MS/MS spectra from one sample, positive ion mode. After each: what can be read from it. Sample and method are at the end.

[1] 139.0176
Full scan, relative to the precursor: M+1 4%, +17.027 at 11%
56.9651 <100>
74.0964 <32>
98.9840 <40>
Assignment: Reads as inorganic or metal-containing ion. Retention time: 10.1 min. CE 40.

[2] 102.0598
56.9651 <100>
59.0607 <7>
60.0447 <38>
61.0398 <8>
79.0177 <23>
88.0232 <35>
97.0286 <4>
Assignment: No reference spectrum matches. No formula scored well. The spectrum may be mixed. Retention time: 10.1 min. CE 40.

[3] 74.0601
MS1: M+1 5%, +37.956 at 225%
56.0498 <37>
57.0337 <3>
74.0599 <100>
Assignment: [M+H]+ of C3H7NO; best candidate, uncertain: Aminoacetone, CC(=O)CN. Retention time: 10.1 min. CE 40.
Peak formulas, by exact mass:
  56.0498 C3H6N+ (loss of H2O)
  57.0337 C3H5O+ (loss of NH3)
  74.0599 C3H8NO+ (precursor)
Chance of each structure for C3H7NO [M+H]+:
  Aminoacetone, CC(=O)CN: 0.52
  none of these: 0.48

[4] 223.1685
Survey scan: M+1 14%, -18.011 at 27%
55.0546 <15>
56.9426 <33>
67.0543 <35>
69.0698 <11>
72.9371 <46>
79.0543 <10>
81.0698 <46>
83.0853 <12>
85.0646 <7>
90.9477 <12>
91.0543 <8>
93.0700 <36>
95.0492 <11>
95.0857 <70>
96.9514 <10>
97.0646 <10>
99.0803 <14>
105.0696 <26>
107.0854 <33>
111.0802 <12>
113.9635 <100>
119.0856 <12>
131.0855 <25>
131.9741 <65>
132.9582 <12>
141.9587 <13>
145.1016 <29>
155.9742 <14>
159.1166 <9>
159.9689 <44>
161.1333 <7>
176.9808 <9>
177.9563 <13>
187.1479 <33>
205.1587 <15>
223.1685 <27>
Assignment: Likely formula C14H22O2 ([M+H]+, ion C14H23O2+). Retention time: 9.9 min. CE 40.
Peak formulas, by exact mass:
  55.0546 C4H7+
  67.0543 C5H7+
  69.0698 C5H9+
  79.0543 C6H7+
  81.0698 C6H9+
  83.0853 C6H11+
  85.0646 C5H9O+
  91.0543 C7H7+
  93.0700 C7H9+
  95.0492 C6H7O+
  95.0857 C7H11+
  97.0646 C6H9O+
  99.0803 C6H11O+
  105.0696 C8H9+
  107.0854 C8H11+
  111.0802 C7H11O+
  119.0856 C9H11+
  145.1016 C11H13+ (loss of C3H10O2)
  159.1166 C12H15+ (loss of C2H8O2)
  161.1333 C12H17+ (loss of C2H6O2)
  187.1479 C14H19+ (loss of 2 H2O)
  205.1587 C14H21O+ (loss of H2O)
  223.1685 C14H23O2+ (precursor)
Chance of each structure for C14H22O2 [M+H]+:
  1-[2-(1-hydroxycyclohexyl)ethynyl]cyclohexan-1-ol, OC1(C#CC2(O)CCCCC2)CCCCC1: 0.10
  2-[2-(2-oxocyclohexyl)ethyl]cyclohexan-1-one, O=C1CCCCC1CCC1CCCCC1=O: 0.03
  none of these: 0.87

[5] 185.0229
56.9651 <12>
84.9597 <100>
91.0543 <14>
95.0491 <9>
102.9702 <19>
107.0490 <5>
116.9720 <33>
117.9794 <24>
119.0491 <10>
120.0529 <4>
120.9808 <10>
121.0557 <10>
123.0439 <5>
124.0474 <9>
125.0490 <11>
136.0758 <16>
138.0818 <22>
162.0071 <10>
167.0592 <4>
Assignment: Reads as inorganic or metal-containing ion. A better scan would help confirm this. The spectrum may be mixed. Retention time: 10.0 min. CE 40.

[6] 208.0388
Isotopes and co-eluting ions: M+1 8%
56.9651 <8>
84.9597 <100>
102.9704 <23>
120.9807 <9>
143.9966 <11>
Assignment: Reads as inorganic or metal-containing ion. Retention time: 9.9 min. CE 40.

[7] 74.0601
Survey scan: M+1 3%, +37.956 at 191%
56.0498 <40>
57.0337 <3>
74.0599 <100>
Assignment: [M+H]+ of C3H7NO; best candidate, uncertain: Aminoacetone, CC(=O)CN. Retention time: 9.9 min. CE 40.
Peak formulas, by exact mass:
  56.0498 C3H6N+ (loss of H2O)
  57.0337 C3H5O+ (loss of NH3)
  74.0599 C3H8NO+ (precursor)
Chance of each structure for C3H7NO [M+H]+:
  Aminoacetone, CC(=O)CN: 0.52
  none of these: 0.48

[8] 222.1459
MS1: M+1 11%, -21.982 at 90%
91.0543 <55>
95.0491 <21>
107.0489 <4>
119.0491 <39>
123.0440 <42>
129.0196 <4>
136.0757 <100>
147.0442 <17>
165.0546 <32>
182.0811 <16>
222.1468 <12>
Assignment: Ion formula probably C11H21NNaO2+. Another ion of the same compound would help confirm this. Retention time: 10.0 min. CE 40.

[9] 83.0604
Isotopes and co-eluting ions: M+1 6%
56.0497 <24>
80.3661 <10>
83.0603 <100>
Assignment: Ion formula C4H7N2+; adduct and structure open. A better scan would help confirm this. Retention time: 10.2 min. CE 40.
Peak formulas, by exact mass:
  56.0497 C3H6N+ (loss of HCN)
  83.0603 C4H7N2+ (precursor)
Chance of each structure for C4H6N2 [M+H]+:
  Fomepizole, Cc1cn[nH]c1: 0.13
  none of these: 0.87

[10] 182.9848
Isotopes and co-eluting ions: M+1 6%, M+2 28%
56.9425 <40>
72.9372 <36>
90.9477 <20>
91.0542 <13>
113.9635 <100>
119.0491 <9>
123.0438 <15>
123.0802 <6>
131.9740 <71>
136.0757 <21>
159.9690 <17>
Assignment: Reads as inorganic or metal-containing ion. A better scan would help confirm this. Retention time: 10.0 min. CE 40.

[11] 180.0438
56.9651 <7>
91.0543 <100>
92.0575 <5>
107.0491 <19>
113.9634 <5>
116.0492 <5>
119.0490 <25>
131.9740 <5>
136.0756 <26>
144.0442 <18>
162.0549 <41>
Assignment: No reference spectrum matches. No formula scored well. The spectrum may be mixed. Retention time: 10.0 min. CE 40.

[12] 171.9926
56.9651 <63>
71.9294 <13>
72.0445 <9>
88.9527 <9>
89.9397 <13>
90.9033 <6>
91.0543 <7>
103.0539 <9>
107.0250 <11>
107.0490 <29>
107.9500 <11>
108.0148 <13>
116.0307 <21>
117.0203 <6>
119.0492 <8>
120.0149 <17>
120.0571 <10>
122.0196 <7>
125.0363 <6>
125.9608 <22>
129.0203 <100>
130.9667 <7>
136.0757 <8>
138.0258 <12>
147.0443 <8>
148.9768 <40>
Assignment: Reads as inorganic or metal-containing ion. A better scan would help confirm this. The spectrum may be mixed. Retention time: 10.0 min. CE 40.

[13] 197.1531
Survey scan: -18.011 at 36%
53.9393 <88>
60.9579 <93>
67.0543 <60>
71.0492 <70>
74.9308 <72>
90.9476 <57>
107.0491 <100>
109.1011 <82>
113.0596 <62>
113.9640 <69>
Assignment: Ion formula probably C12H21O2+. Much of the strong signal is not assigned to this ion. Retention time: 10.0 min. CE 40.

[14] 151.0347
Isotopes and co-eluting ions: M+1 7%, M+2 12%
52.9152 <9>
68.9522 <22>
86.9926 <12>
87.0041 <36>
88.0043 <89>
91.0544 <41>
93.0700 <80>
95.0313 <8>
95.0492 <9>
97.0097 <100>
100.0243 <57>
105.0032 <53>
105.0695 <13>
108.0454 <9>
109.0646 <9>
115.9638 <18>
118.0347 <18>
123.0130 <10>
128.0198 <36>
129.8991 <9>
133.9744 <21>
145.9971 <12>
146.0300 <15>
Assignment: Probably not a sample metabolite as such: magnesium adduct ion, MgC5H7N2O2+. A better scan would help confirm this. Retention time: 10.1 min. CE 40.

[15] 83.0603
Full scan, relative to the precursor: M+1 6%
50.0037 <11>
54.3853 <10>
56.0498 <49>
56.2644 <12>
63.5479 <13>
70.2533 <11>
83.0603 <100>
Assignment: Likely formula C4H6N2 ([M+H]+, ion C4H7N2+). Retention time: 10.0 min. CE 40.

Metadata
Organism: Canis lupus familiaris
Acquired on: Thermo Q Exactive Orbitrap
Material: serum
This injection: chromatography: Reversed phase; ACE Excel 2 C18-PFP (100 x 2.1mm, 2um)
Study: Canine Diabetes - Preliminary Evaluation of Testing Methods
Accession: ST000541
